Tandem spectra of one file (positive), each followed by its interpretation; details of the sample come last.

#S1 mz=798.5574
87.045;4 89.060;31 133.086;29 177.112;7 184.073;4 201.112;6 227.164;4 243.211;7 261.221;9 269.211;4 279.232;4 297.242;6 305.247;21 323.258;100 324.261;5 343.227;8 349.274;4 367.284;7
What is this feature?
Likely formula C40H76O14 ([M+NH4]+, ion C40H80NO14+). Elutes at 2903 s.
Annotated peaks: 87.045 C4H7O2+; 89.060 C4H9O2+; 133.086 C6H13O3+; 177.112 C8H17O4+; 201.112 C10H17O4+; 243.211 C18H27+; 261.221 C18H29O+; 297.242 C18H33O3+; 305.247 C20H33O2+; 323.258 C20H35O3+; 343.227 C22H31O3+; 367.284 C22H39O4+

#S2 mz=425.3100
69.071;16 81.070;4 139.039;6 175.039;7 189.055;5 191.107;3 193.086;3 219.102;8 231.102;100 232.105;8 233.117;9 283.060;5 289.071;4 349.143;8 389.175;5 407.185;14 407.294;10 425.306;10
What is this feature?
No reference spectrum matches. Formula candidates: C21H45O8+, score 0.53. Top candidate: [M+H]+ of C21H44O8. Assuming C21H45O8+: fragments: 139.039 C7H7O3+, 69.071 C5H9+. Elutes at 2906 s.

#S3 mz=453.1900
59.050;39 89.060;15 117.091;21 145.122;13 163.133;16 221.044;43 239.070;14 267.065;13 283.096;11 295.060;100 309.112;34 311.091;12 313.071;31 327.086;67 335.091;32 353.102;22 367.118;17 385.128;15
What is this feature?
Ion formula probably C26H29O7+. Elutes at 2907 s.
Annotated peaks: 59.050 C3H7O+; 117.091 C6H13O2+; 145.122 C8H17O2+; 163.133 C8H19O3+; 221.044 C11H9O5+; 239.070 C15H11O3+; 267.065 C16H11O4+; 283.096 C17H15O4+; 295.060 C17H11O5+; 309.112 C19H17O4+; 311.091 C18H15O5+; 313.071 C17H13O6+; 327.086 C18H15O6+; 335.091 C20H15O5+; 353.102 C20H17O6+; 367.118 C21H19O6+; 385.128 C21H21O7+

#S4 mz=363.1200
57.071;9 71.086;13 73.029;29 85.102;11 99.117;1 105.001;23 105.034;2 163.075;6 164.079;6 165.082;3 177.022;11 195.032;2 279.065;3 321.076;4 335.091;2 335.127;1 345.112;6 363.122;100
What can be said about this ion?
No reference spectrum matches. Formula: undetermined. Low-mass fragments fit 85.102 C6H13+, 73.029 C3H5O2+, 71.086 C5H11+, 57.071 C4H9+. Elutes at 2908 s.

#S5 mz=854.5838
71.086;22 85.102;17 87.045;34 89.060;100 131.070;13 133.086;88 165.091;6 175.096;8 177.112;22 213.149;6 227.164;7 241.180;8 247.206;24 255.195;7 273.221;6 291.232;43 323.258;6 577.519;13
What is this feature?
Tentatively CCCCCCCCCc1ccc(OCCOCCOCCOCCOCCOCCOCCOCCOCCOCCOCCOCCOCCOCCO)cc1 or a related isomer (C43H80O15, [M+NH4]+). Elutes at 2915 s.
Chance of each structure for C43H80O15 [M+NH4]+: CCCCCCCCCc1ccc(OCCOCCOCCOCCOCCOCCOCCOCCOCCOCCOCCOCCOCCOCCO)cc1 0.33; CCC(C)CCC(CC)c1ccc(OCCOCCOCCOCCOCCOCCOCCOCCOCCOCCOCCOCCOCCOCCO)cc1 0.06; CCCCCCC(C)(C)c1ccc(OCCOCCOCCOCCOCCOCCOCCOCCOCCOCCOCCOCCOCCOCCO)cc1 0.04; not listed 0.57
Annotated peaks: 71.086 C5H11+; 85.102 C6H13+; 87.045 C4H7O2+; 89.060 C4H9O2+; 131.070 C6H11O3+; 133.086 C6H13O3+; 165.091 C10H13O2+; 175.096 C8H15O4+; 177.112 C8H17O4+; 213.149 C12H21O3+; 227.164 C13H23O3+; 241.180 C14H25O3+; 247.206 C17H27O+; 255.195 C15H27O3+; 273.221 C19H29O+; 291.232 C19H31O2+; 323.258 C20H35O3+; 577.519 C37H69O4+

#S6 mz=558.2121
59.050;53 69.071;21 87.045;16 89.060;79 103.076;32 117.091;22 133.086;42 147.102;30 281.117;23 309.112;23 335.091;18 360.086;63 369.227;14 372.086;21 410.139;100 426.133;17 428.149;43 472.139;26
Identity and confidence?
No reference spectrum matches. Formula candidates: C32H32NO8+, score 0.55. Top candidate: [M+H]+ of C32H31NO8. Assuming C32H32NO8+: assigned ions: 472.139 C27H22NO7+, 428.149 C26H22NO5+, 426.133 C26H20NO5+, 410.139 C26H20NO4+, 372.086 C22H14NO5+, 360.086 C21H14NO5+, 335.091 C20H15O5+, 309.112 C19H17O4+, 281.117 C18H17O3+, 147.102 C7H15O3+, 117.091 C6H13O2+, 103.076 C5H11O2+, 87.045 C4H7O2+, 69.071 C5H9+, 59.050 C3H7O+. Elutes at 2916 s.

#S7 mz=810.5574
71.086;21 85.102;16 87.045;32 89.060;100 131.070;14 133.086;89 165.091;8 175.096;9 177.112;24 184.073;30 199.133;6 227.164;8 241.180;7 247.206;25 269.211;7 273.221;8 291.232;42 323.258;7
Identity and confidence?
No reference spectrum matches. Formula: undetermined. Low-mass fragments fit 89.060 C4H9O2+, 87.045 C4H7O2+, 85.102 C6H13+, 71.086 C5H11+. Commonly read as 89.060 (polyethylene glycol unit), though other structures fit. Elutes at 2920 s.

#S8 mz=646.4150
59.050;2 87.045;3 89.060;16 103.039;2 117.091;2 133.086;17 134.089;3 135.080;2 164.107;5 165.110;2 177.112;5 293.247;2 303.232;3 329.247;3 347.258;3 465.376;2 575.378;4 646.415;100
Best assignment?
Likely formula C32H57N5O7 ([M+Na]+, ion C32H57N5NaO7+). Likely class: Peptidomimetics. Another ion of the same compound would help confirm this. Elutes at 2929 s.
Annotated peaks: 59.050 C3H7O+; 87.045 C4H7O2+; 103.039 C4H7O3+; 117.091 C6H13O2+; 135.080 C9H11O+; 164.107 C10H14NO+; 303.232 C20H31O2+; 575.378 C29H52N4NaO6+; 646.415 C32H57N5NaO7+ precursor

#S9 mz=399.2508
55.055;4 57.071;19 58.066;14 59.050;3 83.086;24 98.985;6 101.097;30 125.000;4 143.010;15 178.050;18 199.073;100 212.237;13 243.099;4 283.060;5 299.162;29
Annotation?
Likely Tri(butoxyethyl)phosphate, CCCCOCCOP(=O)(OCCOCCCC)OCCOCCCC (C18H39O7P, [M+H]+). Likely class: Organic phosphoric acids and derivatives. Elutes at 2930 s.
Chance of each structure for C18H39O7P [M+H]+: Tri(butoxyethyl)phosphate, CCCCOCCOP(=O)(OCCOCCCC)OCCOCCCC 0.81; tris[2-(2-methylpropoxy)ethyl] phosphate, CC(C)COCCOP(=O)(OCCOCC(C)C)OCCOCC(C)C 0.04; not listed 0.15
Annotated peaks: 57.071 C4H9+ from *CCCC; 83.086 C6H11+; 98.985 H4O4P+; 101.097 C6H13O+ from *CCOCCCC; 125.000 C2H6O4P+; 143.010 C2H8O5P+; 199.073 C6H16O5P+; 299.162 C12H28O6P+ from *OP(=O)(OCCOCCCC)OCCOCCCC

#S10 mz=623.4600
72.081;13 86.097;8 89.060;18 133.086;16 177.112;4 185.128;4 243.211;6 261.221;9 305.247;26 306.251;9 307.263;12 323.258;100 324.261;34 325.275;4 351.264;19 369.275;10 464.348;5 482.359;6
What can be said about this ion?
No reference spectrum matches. Formula: undetermined. Low-mass fragments fit 89.060 C4H9O2+, 86.097 C5H12N+, 72.081 C4H10N+. Commonly read as 89.060 (polyethylene glycol unit), though other structures fit. Elutes at 2934 s.

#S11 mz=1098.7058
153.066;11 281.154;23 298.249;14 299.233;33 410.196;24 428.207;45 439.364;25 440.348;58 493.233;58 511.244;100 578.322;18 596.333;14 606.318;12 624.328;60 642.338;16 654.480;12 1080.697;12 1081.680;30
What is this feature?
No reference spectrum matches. Formula: undetermined. Precursor loses NH3 to 1081.680, H2O to 1080.697. Elutes at 2937 s.

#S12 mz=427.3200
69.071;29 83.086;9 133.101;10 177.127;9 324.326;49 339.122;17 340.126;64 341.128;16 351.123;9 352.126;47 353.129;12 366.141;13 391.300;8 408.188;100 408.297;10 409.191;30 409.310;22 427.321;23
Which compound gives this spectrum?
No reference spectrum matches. Formula: undetermined. Precursor loses H2O to 409.310. Low-mass fragments fit 133.101 C10H13+, 83.086 C6H11+, 69.071 C5H9+. Elutes at 2939 s.

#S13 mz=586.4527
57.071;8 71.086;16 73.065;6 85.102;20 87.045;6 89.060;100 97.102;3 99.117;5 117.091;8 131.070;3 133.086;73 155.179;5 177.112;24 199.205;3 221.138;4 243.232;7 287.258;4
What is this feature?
Tentatively CCCCCCCCCCCOCCOCCOCCOCCOCCOCCOCCOCCOCCO or a related isomer (C29H60O10, [M+NH4]+). Likely class: Organooxygen compounds. Elutes at 2942 s.
Chance of each structure for C29H60O10 [M+NH4]+: CCCCCCCCCCCOCCOCCOCCOCCOCCOCCOCCOCCOCCO 0.62; not listed 0.38
Annotated peaks: 57.071 C4H9+; 71.086 C5H11+; 73.065 C4H9O+; 85.102 C6H13+; 87.045 C4H7O2+; 89.060 C4H9O2+; 99.117 C7H15+; 117.091 C6H13O2+; 133.086 C6H13O3+; 155.179 C11H23+; 177.112 C8H17O4+; 221.138 C10H21O5+; 243.232 C15H31O2+

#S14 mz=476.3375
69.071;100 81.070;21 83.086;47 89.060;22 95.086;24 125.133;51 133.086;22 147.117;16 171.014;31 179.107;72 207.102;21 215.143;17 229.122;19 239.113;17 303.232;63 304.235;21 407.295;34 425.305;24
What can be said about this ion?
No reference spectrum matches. Formula: undetermined. Low-mass fragments fit 147.117 C11H15+, 125.133 C9H17+, 95.086 C7H11+, 89.060 C4H9O2+, 83.086 C6H11+, 81.070 C6H9+, 69.071 C5H9+. Commonly read as 89.060 (polyethylene glycol unit), though other structures fit. Elutes at 2943 s.

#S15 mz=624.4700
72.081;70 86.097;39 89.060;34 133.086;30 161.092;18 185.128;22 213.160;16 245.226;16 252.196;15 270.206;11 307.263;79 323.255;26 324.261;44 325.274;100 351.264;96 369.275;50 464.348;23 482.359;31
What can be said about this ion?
Composition C32H66NO10+; not identified further. Likely class: Fatty Acyls. This scan alone may not settle the call. Elutes at 2947 s.
Annotated peaks: 89.060 C4H9O2+; 133.086 C6H13O3+; 245.226 C18H29+; 252.196 C15H26NO2+; 270.206 C15H28NO3+; 307.263 C20H35O2+; 325.274 C20H37O3+

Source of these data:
Organism or sample type: Aspergillus nidulans
Instrument: Q Exactive
Preparation in this study: Organic solvent extracts of fungal cultures analysed by LC-MS/MS on a Q Exactive.
Strain: FGSC A4
Extract: organic solvent extract
Genotype: wild type
Dataset: Effect of HDAC inhibition on metabolome of Aspergillus nidulans and discovery of many aspercryptins
